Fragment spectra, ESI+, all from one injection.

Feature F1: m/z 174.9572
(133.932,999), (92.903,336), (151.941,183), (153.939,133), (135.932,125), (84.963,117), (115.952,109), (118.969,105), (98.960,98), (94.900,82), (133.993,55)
Likely inorganic or metal-containing ion. A better scan would help confirm this. Confidence 0.78. RT 6.7 min.

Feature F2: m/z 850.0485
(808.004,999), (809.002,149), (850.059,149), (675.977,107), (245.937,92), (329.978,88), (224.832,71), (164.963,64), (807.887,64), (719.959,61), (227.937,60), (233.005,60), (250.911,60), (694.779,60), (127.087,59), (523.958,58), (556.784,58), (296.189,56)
Precursor loses C3H6 to 808.004. Fragments with one fitting formula: 127.087 C6H11N2O+. No formula scored well. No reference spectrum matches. RT 3.1 min.

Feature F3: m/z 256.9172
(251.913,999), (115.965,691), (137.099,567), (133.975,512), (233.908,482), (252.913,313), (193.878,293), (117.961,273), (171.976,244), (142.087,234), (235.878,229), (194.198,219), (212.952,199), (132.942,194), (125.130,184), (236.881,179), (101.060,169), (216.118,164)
No formula scored well. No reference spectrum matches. RT 7.6 min.

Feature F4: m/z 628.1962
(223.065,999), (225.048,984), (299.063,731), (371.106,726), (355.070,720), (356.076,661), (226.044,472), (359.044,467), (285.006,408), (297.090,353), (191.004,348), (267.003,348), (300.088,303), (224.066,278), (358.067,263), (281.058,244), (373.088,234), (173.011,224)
Likely siloxane background ion. A better scan would help confirm this. Confidence 0.93. RT 7.9 min.

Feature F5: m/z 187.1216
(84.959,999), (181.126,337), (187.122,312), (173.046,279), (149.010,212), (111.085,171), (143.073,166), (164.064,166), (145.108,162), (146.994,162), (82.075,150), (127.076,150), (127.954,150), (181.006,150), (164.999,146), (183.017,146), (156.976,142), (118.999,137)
Fragments with one fitting formula: 127.076 C7H11O2+. No formula scored well. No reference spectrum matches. RT 3.7 min.

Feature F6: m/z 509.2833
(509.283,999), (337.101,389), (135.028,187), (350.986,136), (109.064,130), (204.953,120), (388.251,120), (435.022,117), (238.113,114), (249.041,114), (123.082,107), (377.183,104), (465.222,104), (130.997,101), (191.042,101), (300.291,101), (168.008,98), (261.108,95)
Ion formula probably C29H43NaO4P+. Another ion of the same compound would help confirm this. RT 6.7 min.

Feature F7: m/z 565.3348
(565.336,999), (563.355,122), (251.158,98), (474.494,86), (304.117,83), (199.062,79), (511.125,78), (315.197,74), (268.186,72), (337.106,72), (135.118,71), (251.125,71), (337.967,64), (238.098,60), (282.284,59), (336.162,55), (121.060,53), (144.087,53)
Fragments with one fitting formula: 135.118 C10H15+. No formula scored well. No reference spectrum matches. RT 6.0 min.

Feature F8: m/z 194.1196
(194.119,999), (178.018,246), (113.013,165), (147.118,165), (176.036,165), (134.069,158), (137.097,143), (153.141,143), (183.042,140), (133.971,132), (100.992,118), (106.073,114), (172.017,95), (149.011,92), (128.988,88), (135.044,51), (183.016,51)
Fragments with one fitting formula: 147.118 C11H15+, 137.097 C9H13O+. No formula scored well. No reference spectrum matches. RT 3.3 min.

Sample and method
Acquired on: maXis
Study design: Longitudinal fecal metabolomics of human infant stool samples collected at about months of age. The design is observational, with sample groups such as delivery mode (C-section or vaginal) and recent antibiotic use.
Run type: blank
Dataset: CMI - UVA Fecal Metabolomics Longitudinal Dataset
Tags: CMI, GNPS, Fecal, Metabolomics
